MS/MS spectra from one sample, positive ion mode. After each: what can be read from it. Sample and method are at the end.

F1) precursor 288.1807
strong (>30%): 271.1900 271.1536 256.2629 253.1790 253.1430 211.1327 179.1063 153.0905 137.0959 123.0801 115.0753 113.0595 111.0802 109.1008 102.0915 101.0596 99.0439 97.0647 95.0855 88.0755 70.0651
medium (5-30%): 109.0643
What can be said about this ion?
Tentative composition C14H26NO5+. The spectrum may be mixed. RT 2.7 min. CE 32.
Assigned peaks: m/z 95.0855 C7H11+; m/z 97.0647 C6H9O+; m/z 99.0439 C5H7O2+; m/z 101.0596 C5H9O2+; m/z 109.0643 C7H9O+; m/z 109.1008 C8H13+; m/z 111.0802 C7H11O+; m/z 113.0595 C6H9O2+; m/z 115.0753 C6H11O2+; m/z 137.0959 C9H13O+; m/z 153.0905 C9H13O2+; m/z 179.1063 C11H15O2+; m/z 211.1327 C12H19O3+ (loss of C2H7NO2); m/z 253.1430 C14H21O4+ (loss of H2O + NH3); m/z 271.1536 C14H23O5+ (loss of NH3)

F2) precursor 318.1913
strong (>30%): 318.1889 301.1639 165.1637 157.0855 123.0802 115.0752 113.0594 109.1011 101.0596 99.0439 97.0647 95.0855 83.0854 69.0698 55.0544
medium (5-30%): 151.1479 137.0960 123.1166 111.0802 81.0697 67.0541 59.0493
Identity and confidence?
C15H28NO6+; most likely C15H24O6 as [M+NH4]+. No structure assigned. The spectrum may be mixed. RT 2.6 min. CE 32.
Assigned peaks: m/z 55.0544 C4H7+; m/z 59.0493 C3H7O+; m/z 67.0541 C5H7+; m/z 69.0698 C5H9+; m/z 81.0697 C6H9+; m/z 83.0854 C6H11+; m/z 95.0855 C7H11+; m/z 97.0647 C6H9O+; m/z 99.0439 C5H7O2+; m/z 101.0596 C5H9O2+; m/z 109.1011 C8H13+; m/z 111.0802 C7H11O+; m/z 113.0594 C6H9O2+; m/z 115.0752 C6H11O2+; m/z 137.0960 C9H13O+; m/z 151.1479 C11H19+; m/z 157.0855 C8H13O3+; m/z 165.1637 C12H21+; m/z 301.1639 C15H25O6+ (loss of NH3); m/z 318.1889 C15H28NO6+ precursor

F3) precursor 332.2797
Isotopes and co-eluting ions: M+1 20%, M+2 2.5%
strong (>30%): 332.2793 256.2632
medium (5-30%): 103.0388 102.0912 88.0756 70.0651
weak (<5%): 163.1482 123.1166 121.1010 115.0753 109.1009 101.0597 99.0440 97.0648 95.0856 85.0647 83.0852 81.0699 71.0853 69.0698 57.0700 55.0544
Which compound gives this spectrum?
Tentative composition C18H38NO4+. RT 2.7 min. CE 32.
Assigned peaks: m/z 55.0544 C4H7+; m/z 57.0700 C4H9+; m/z 69.0698 C5H9+; m/z 70.0651 C4H8N+; m/z 81.0699 C6H9+; m/z 83.0852 C6H11+; m/z 88.0756 C4H10NO+; m/z 95.0856 C7H11+; m/z 97.0648 C6H9O+; m/z 99.0440 C5H7O2+; m/z 102.0912 C5H12NO+; m/z 103.0388 C4H7O3+; m/z 109.1009 C8H13+; m/z 115.0753 C6H11O2+; m/z 163.1482 C12H19+; m/z 256.2632 C16H34NO+ (loss of C2H4O3); m/z 332.2793 C18H38NO4+ precursor

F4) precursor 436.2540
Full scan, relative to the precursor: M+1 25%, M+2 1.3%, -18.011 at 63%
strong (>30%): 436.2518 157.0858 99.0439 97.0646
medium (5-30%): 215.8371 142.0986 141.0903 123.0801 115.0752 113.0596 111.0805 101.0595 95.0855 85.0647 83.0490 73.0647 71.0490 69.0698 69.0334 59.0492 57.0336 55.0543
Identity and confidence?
C20H38NO9+; most likely C20H34O9 as [M+NH4]+. No structure assigned. This scan alone may not settle the call. RT 2.7 min. CE 32.
Assigned peaks: m/z 55.0543 C4H7+; m/z 57.0336 C3H5O+; m/z 59.0492 C3H7O+; m/z 69.0334 C4H5O+; m/z 69.0698 C5H9+; m/z 71.0490 C4H7O+; m/z 73.0647 C4H9O+; m/z 83.0490 C5H7O+; m/z 85.0647 C5H9O+; m/z 95.0855 C7H11+; m/z 97.0646 C6H9O+; m/z 99.0439 C5H7O2+; m/z 101.0595 C5H9O2+; m/z 111.0805 C7H11O+; m/z 113.0596 C6H9O2+; m/z 115.0752 C6H11O2+; m/z 141.0903 C8H13O2+; m/z 157.0858 C8H13O3+; m/z 436.2518 C20H38NO9+ precursor

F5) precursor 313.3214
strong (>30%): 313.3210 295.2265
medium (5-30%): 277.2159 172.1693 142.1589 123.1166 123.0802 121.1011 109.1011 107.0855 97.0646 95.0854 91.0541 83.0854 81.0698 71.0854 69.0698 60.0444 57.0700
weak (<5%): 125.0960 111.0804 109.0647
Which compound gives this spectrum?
Tentative composition C19H41N2O+. This spectrum alone may not be enough to confirm it. The spectrum may be mixed. RT 2.6 min. CE 32.
Assigned peaks: m/z 57.0700 C4H9+; m/z 60.0444 C2H6NO+; m/z 69.0698 C5H9+; m/z 71.0854 C5H11+; m/z 81.0698 C6H9+; m/z 83.0854 C6H11+; m/z 91.0541 C7H7+; m/z 95.0854 C7H11+; m/z 97.0646 C6H9O+; m/z 107.0855 C8H11+; m/z 109.0647 C7H9O+; m/z 109.1011 C8H13+; m/z 111.0804 C7H11O+; m/z 125.0960 C8H13O+; m/z 142.1589 C9H20N+; m/z 172.1693 C10H22NO+; m/z 313.3210 C19H41N2O+ precursor

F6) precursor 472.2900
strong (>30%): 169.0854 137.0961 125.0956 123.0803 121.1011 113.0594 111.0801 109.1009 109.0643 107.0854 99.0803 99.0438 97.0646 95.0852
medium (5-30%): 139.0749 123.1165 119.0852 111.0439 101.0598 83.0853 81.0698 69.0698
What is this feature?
C24H42NO8+; most likely C24H38O8 as [M+NH4]+. No structure assigned. The spectrum may be mixed. RT 2.7 min. CE 32.
Assigned peaks: m/z 69.0698 C5H9+; m/z 81.0698 C6H9+; m/z 83.0853 C6H11+; m/z 95.0852 C7H11+; m/z 97.0646 C6H9O+; m/z 99.0438 C5H7O2+; m/z 99.0803 C6H11O+; m/z 101.0598 C5H9O2+; m/z 107.0854 C8H11+; m/z 109.0643 C7H9O+; m/z 109.1009 C8H13+; m/z 111.0439 C6H7O2+; m/z 111.0801 C7H11O+; m/z 113.0594 C6H9O2+; m/z 119.0852 C9H11+; m/z 125.0956 C8H13O+; m/z 137.0961 C9H13O+; m/z 139.0749 C8H11O2+; m/z 169.0854 C9H13O3+

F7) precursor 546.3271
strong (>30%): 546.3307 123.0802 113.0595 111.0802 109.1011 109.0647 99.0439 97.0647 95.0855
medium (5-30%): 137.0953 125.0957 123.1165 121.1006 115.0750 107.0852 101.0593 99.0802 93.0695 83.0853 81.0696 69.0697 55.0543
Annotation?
Ranked ion formulas (unconfirmed): C27H48NO10+ 0.60. Under C27H48NO10+: fragment formulas: 137.0953 C9H13O+, 125.0957 C8H13O+, 115.0750 C6H11O2+, 113.0595 C6H9O2+, 111.0802 C7H11O+, 109.1011 C8H13+, 109.0647 C7H9O+, 107.0852 C8H11+, 101.0593 C5H9O2+, 99.0802 C6H11O+, 99.0439 C5H7O2+, 97.0647 C6H9O+, 95.0855 C7H11+, 93.0695 C7H9+, 83.0853 C6H11+, 81.0696 C6H9+, 69.0697 C5H9+, 55.0543 C4H7+. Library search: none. The spectrum may be mixed. RT 2.7 min. CE 32.

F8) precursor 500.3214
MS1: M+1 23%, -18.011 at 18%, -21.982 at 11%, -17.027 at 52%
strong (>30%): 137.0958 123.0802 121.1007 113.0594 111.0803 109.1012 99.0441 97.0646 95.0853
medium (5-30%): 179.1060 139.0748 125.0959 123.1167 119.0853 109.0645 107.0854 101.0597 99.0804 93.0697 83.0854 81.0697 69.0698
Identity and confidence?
Ranked ion formulas (unconfirmed): C26H46NO8+ 0.63. Under C26H46NO8+: fragments: 179.1060 C11H15O2+, 139.0748 C8H11O2+, 137.0958 C9H13O+, 125.0959 C8H13O+, 119.0853 C9H11+, 113.0594 C6H9O2+, 111.0803 C7H11O+, 109.1012 C8H13+, 109.0645 C7H9O+, 107.0854 C8H11+, 101.0597 C5H9O2+, 99.0804 C6H11O+, 99.0441 C5H7O2+, 97.0646 C6H9O+, 95.0853 C7H11+, 93.0697 C7H9+, 83.0854 C6H11+, 81.0697 C6H9+, 69.0698 C5H9+. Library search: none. RT 2.7 min. CE 32.

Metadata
Organism or sample type: Mus musculus
Instrument: Thermo Q Exactive HF hybrid Orbitrap
Medium: standard chow diet
Material: liver
Title: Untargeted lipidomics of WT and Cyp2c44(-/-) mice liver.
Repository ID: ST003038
